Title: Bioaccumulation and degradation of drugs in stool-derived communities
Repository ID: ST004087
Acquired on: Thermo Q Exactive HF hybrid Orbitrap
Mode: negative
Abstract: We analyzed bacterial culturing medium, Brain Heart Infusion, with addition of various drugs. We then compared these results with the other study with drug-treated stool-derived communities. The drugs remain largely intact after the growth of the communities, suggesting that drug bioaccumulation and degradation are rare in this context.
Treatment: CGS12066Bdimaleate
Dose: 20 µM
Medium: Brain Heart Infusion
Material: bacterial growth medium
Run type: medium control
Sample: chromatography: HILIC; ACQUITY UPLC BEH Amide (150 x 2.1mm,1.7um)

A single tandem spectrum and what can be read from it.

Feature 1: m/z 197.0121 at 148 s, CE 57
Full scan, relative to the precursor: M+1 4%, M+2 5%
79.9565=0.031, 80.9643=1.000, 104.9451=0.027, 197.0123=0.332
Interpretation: Likely formula C5H10O6S ([M-H]-, ion C5H9O6S-). (p = 0.89).
Fragment ions: 80.9643 HO3S- (loss of C5H8O3); 197.0123 C5H9O6S- precursor
